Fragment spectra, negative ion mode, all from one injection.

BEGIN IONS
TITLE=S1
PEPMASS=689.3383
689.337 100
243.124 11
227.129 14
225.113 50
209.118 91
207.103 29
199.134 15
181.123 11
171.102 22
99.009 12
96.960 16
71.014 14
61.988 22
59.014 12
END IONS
Ion formula probably C33H53O15-. Collision energy 27.5.
Annotated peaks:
  m/z 59.014 C2H3O2-
  m/z 71.014 C3H3O2-
  m/z 99.009 C4H3O3-
  m/z 171.102 C9H15O3-
  m/z 181.123 C11H17O2-
  m/z 199.134 C11H19O3-
  m/z 207.103 C12H15O3-
  m/z 209.118 C12H17O3-
  m/z 225.113 C12H17O4-
  m/z 227.129 C12H19O4-
  m/z 243.124 C12H19O5-
  m/z 689.337 C33H53O15- (precursor)

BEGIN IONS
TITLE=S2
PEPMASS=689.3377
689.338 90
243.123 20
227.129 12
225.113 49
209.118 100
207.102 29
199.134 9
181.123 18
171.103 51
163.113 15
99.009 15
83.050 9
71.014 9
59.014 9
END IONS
Tentatively the lipid MGDG 24:4;O5 (C33H54O15, [M-H]-). Collision energy 27.5.
Annotated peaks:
  m/z 59.014 C2H3O2-
  m/z 71.014 C3H3O2-
  m/z 83.050 C5H7O-
  m/z 99.009 C4H3O3-
  m/z 163.113 C11H15O-
  m/z 171.103 C9H15O3-
  m/z 181.123 C11H17O2-
  m/z 199.134 C11H19O3-
  m/z 207.102 C12H15O3-
  m/z 209.118 C12H17O3-
  m/z 225.113 C12H17O4-
  m/z 227.129 C12H19O4-
  m/z 243.123 C12H19O5-
  m/z 689.338 C33H53O15- (precursor)

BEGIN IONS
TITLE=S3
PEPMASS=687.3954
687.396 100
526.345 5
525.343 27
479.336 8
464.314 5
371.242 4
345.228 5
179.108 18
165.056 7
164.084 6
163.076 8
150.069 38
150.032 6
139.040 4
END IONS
Precursor loses C6H10O5 to 525.343. No confident formula. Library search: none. Collision energy 27.5.

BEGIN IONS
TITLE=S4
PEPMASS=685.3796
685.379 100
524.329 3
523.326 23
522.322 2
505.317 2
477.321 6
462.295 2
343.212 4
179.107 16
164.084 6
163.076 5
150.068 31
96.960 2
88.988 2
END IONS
Ion formula probably C35H57O13-. Collision energy 27.5.
Annotated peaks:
  m/z 88.988 C2HO4-
  m/z 150.068 C9H10O2-•
  m/z 163.076 C10H11O2-
  m/z 164.084 C10H12O2-•
  m/z 179.107 C11H15O2-
  m/z 343.212 C18H31O6-
  m/z 477.321 C28H45O6-
  m/z 505.317 C29H45O7-
  m/z 523.326 C29H47O8-
  m/z 685.379 C35H57O13- (precursor)

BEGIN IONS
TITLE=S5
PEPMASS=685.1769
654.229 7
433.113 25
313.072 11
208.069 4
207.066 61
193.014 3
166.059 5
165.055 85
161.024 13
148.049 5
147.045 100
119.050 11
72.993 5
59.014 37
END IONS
Ion formula probably C33H33O16-. Collision energy 27.5.
Annotated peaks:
  m/z 59.014 C2H3O2-
  m/z 72.993 C2HO3-
  m/z 119.050 C8H7O-
  m/z 147.045 C9H7O2-
  m/z 161.024 C9H5O3-
  m/z 165.055 C9H9O3-
  m/z 207.066 C11H11O4-
  m/z 313.072 C17H13O6-
  m/z 433.113 C21H21O10-

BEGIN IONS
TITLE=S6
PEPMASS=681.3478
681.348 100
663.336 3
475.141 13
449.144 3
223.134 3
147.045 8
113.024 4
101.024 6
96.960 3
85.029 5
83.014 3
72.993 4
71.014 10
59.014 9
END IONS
Ion formula probably C35H53O13-. Collision energy 27.5.
Annotated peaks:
  m/z 59.014 C2H3O2-
  m/z 71.014 C3H3O2-
  m/z 72.993 C2HO3-
  m/z 83.014 C4H3O2-
  m/z 85.029 C4H5O2-
  m/z 101.024 C4H5O3-
  m/z 113.024 C5H5O3-
  m/z 147.045 C9H7O2-
  m/z 223.134 C13H19O3-
  m/z 449.144 C22H25O10-
  m/z 681.348 C35H53O13- (precursor)

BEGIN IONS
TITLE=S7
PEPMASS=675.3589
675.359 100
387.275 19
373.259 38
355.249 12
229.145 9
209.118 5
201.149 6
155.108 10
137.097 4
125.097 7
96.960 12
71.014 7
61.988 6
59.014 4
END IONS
Small ions: 71.014 C3H3O2-, 59.014 C2H3O2-. No confident formula. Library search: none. Collision energy 27.5.

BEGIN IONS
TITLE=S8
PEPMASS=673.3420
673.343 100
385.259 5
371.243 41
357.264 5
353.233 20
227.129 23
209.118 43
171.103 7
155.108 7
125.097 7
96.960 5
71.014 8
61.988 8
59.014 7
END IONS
Small ions: 71.014 C3H3O2-, 59.014 C2H3O2-. No confident formula. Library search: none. Collision energy 27.5.

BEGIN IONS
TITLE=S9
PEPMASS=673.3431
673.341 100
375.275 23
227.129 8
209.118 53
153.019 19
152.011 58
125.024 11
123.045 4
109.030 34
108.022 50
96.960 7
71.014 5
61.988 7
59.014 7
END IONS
Formula candidates: C33H53O14-, score 0.73. Under C33H53O14-: main product ions: 375.275 C20H39O6-, 227.129 C12H19O4-, 209.118 C12H17O3-, 153.019 C7H5O4-, 125.024 C6H5O3-, 123.045 C7H7O2-, 109.030 C6H5O2-, 71.014 C3H3O2-, 59.014 C2H3O2-. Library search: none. Collision energy 27.5.

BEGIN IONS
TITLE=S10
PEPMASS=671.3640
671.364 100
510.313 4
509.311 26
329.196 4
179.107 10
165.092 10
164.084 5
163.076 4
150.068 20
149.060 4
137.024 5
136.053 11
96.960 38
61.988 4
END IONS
Precursor loses C6H10O5 to 509.311. Formula candidates: C38H55O8S-, score 0.12. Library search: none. Collision energy 27.5.

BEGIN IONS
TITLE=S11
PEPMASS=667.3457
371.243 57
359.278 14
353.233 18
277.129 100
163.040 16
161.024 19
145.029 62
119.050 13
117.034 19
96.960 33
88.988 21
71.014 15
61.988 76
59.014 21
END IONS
Small ions: 71.014 C3H3O2-, 59.014 C2H3O2-. No confident formula. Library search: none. Collision energy 27.5.

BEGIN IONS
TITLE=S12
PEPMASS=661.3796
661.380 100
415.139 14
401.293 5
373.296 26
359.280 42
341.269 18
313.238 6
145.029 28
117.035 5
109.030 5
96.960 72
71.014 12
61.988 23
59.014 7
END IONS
Small ions: 109.030 C6H5O2-, 71.014 C3H3O2-, 59.014 C2H3O2-. No confident formula. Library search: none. Collision energy 27.5.

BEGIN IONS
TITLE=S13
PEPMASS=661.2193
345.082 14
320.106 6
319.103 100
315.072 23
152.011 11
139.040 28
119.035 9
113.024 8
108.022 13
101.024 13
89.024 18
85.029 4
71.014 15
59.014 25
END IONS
Ion formula probably C25H41O20-. Collision energy 27.5.
Annotated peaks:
  m/z 59.014 C2H3O2-
  m/z 71.014 C3H3O2-
  m/z 85.029 C4H5O2-
  m/z 89.024 C3H5O3-
  m/z 101.024 C4H5O3-
  m/z 108.022 C6H4O2-•
  m/z 113.024 C5H5O3-
  m/z 119.035 C4H7O4-
  m/z 139.040 C7H7O3-
  m/z 152.011 C7H4O4-•
  m/z 315.072 C13H15O9-
  m/z 319.103 C13H19O9-
  m/z 345.082 C14H17O10-

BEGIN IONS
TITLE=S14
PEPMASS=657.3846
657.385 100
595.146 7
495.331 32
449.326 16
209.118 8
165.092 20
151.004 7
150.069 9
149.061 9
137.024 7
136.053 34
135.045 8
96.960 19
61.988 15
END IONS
Ion formula probably C34H57O12-. Collision energy 27.5.
Annotated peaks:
  m/z 135.045 C8H7O2-
  m/z 136.053 C8H8O2-•
  m/z 137.024 C7H5O3-
  m/z 149.061 C9H9O2-
  m/z 150.069 C9H10O2-•
  m/z 165.092 C10H13O2-
  m/z 209.118 C12H17O3-
  m/z 449.326 C27H45O5-
  m/z 657.385 C34H57O12- (precursor)

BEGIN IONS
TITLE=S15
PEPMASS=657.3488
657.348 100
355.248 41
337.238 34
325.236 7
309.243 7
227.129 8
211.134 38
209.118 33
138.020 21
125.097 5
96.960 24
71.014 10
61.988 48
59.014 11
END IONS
Small ions: 71.014 C3H3O2-, 59.014 C2H3O2-. Formula candidates: C38H49N4O4S-, score 0.09. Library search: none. Collision energy 27.5.

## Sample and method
Source given for the study: Salix chienii
Instrument: Q Exactive
Data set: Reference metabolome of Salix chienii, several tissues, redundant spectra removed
